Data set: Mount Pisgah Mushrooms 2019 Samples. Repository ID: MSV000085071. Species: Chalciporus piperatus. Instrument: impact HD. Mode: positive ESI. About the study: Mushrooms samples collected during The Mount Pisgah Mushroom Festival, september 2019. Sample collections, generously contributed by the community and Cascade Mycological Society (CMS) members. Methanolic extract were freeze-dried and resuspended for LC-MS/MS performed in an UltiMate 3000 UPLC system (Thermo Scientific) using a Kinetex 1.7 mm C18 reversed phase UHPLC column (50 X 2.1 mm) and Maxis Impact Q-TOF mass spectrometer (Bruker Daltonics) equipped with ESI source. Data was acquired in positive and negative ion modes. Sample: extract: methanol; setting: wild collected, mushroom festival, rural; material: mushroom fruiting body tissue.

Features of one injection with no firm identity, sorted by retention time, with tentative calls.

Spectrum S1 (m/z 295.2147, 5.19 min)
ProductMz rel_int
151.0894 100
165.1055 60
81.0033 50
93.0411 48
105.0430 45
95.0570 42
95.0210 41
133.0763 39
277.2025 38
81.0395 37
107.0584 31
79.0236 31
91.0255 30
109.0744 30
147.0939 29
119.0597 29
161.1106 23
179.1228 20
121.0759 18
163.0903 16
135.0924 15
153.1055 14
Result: Mass differences fit H2O to 277.2025. Low-mass fragments fit 133.0763 C8H9N2+, 121.0759 C7H9N2+, 119.0597 C7H7N2+.

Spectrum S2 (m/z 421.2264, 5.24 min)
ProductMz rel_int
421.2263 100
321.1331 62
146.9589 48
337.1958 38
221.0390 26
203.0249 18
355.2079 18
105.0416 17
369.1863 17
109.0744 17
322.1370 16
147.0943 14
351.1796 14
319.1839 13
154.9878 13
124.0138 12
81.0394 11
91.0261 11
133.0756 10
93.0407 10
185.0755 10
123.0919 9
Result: Low-mass fragments fit 133.0756 C8H9N2+, 123.0919 C7H11N2+.

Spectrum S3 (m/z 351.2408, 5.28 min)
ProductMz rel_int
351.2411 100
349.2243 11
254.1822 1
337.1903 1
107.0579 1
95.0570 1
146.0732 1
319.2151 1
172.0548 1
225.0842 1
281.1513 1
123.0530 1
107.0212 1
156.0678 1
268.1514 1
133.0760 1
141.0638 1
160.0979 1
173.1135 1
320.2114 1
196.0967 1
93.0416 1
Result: Ion formula probably C21H32N2NaO+. Another ion of the same compound would help confirm this.

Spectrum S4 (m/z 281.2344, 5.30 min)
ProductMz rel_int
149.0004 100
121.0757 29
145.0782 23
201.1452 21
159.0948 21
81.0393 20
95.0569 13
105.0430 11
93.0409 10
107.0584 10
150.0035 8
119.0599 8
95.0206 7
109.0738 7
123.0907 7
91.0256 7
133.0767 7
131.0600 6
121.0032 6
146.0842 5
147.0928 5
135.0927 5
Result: Low-mass fragments fit 121.0757 C7H9N2+.

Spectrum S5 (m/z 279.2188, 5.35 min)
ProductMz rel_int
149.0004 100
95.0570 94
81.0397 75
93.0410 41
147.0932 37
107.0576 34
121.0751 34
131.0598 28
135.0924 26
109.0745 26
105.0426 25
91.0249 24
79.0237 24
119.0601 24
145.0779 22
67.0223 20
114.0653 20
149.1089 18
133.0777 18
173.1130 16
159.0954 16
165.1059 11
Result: Low-mass fragments fit 119.0601 C7H7N2+.

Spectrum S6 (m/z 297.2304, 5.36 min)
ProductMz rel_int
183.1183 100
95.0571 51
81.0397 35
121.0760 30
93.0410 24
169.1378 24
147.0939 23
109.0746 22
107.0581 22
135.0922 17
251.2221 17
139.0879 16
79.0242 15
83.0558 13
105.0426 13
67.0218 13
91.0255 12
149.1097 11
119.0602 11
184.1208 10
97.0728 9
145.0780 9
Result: Low-mass fragments fit 121.0760 C7H9N2+, 119.0602 C7H7N2+.

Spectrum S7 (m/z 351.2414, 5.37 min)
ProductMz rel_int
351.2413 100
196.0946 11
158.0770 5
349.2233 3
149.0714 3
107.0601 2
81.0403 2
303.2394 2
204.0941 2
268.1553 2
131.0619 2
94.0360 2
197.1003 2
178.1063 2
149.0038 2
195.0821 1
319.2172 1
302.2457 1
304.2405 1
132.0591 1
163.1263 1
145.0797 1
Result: Ion formula probably C21H32N2NaO+. Another ion of the same compound would help confirm this.

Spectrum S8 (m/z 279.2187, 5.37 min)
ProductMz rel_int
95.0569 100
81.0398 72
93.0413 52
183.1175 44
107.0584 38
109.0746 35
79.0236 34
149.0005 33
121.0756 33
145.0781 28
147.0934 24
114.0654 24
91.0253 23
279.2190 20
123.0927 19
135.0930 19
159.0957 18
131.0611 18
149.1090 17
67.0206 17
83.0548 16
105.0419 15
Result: Low-mass fragments fit 121.0756 C7H9N2+, 114.0654 C4H8N3O+.

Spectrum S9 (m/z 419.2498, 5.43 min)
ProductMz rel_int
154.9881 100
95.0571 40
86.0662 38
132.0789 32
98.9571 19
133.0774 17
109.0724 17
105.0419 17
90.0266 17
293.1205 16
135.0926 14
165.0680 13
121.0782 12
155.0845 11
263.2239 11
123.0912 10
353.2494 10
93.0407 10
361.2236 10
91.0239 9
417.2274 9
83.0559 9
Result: Low-mass fragments fit 123.0912 C7H11N2+.

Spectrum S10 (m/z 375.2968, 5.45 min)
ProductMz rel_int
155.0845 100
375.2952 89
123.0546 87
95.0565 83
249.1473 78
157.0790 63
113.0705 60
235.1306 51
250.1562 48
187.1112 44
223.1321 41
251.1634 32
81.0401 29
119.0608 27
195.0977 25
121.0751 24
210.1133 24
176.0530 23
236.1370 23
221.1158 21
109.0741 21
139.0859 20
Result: Low-mass fragments fit 119.0608 C7H7N2+, 113.0705 C5H9N2O+.

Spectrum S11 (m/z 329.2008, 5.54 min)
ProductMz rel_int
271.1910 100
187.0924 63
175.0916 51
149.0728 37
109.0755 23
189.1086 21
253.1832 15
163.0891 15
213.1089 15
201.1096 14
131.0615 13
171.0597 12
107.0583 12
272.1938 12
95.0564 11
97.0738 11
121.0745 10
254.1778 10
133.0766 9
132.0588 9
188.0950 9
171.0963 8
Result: Low-mass fragments fit 109.0755 C6H9N2+.

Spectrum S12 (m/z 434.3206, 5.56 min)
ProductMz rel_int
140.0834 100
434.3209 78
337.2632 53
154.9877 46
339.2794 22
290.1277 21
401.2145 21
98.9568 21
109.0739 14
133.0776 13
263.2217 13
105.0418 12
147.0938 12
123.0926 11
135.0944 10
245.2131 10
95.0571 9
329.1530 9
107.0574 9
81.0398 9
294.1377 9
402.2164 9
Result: No annotation.

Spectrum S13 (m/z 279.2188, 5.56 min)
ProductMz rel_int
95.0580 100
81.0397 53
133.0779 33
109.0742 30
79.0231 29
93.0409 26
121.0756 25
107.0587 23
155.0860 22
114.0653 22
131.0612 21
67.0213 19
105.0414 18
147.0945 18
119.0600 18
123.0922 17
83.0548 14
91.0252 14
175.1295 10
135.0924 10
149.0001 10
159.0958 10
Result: Low-mass fragments fit 123.0922 C7H11N2+, 121.0756 C7H9N2+, 119.0600 C7H7N2+.

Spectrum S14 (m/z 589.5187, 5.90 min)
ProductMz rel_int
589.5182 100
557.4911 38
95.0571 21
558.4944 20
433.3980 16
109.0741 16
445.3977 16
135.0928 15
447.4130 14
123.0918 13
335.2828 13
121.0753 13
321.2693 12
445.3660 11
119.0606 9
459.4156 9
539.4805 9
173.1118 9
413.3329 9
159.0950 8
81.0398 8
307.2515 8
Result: Mass differences fit CH4O to 557.4911. Low-mass fragments fit 123.0918 C7H11N2+, 121.0753 C7H9N2+, 119.0606 C7H7N2+.

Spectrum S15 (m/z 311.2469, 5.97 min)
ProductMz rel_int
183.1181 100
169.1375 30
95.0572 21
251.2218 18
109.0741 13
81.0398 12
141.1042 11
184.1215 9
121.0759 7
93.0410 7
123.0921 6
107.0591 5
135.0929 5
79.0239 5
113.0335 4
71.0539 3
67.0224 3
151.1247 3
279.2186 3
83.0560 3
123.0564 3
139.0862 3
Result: Low-mass fragments fit 123.0921 C7H11N2+, 121.0759 C7H9N2+.

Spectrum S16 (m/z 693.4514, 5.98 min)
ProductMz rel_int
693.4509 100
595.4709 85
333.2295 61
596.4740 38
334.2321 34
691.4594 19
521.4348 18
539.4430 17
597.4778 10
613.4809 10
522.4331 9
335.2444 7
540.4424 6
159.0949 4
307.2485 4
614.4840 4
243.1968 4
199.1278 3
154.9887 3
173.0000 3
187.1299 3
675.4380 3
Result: Ion formula probably C39H66O8P+. This scan alone may not settle the call.

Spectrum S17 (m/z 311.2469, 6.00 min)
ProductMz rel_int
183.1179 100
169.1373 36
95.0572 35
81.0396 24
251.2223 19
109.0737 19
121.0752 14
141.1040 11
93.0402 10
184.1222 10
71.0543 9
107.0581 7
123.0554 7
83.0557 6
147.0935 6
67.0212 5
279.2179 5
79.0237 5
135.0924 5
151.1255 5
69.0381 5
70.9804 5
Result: Low-mass fragments fit 121.0752 C7H9N2+.

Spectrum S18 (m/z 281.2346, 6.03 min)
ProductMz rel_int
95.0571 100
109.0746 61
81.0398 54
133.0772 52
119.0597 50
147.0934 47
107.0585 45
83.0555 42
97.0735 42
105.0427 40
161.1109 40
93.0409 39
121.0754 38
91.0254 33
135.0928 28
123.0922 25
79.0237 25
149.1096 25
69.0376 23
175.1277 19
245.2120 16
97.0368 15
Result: Mass differences fit 2 H2O to 245.2120. Low-mass fragments fit 123.0922 C7H11N2+, 121.0754 C7H9N2+.

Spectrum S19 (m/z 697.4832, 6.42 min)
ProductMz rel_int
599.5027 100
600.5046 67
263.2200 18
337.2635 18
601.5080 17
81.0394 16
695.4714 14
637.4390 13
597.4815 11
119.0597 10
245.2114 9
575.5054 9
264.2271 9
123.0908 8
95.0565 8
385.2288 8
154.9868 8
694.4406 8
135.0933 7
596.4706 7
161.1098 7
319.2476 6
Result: Ion C39H70O8P+, likely [M+H]+ of C39H69O8P; structure open.

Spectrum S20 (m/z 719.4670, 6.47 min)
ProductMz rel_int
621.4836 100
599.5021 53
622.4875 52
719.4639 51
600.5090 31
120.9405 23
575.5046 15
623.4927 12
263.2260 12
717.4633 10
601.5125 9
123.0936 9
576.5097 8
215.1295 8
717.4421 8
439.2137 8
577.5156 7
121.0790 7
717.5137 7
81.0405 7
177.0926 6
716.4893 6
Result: Ion formula probably C39H69NaO8P+. Confidence 0.51.
Peak assignments: 575.5046 C37H67O4+; 599.5021 C37H68NaO4+; 621.4836 C39H66NaO4+ loss of H3PO4; 719.4639 precursor

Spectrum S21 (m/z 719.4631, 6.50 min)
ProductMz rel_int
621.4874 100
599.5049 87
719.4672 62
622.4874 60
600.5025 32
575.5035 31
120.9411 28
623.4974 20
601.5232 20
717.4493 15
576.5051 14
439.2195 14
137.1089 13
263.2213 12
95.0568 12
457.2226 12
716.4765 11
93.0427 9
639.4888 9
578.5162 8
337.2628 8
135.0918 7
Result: Low-mass fragments fit 135.0918 C8H11N2+.

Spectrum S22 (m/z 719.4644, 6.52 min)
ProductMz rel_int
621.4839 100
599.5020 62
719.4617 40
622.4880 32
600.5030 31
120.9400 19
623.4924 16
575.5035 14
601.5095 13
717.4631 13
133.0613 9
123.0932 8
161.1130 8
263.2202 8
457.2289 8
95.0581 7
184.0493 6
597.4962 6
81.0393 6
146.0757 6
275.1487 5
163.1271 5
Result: Ion formula probably C39H69NaO8P+. Confidence 0.51.
Peak assignments: 599.5020 C37H68NaO4+; 621.4839 C39H66NaO4+ loss of H3PO4; 719.4617 precursor
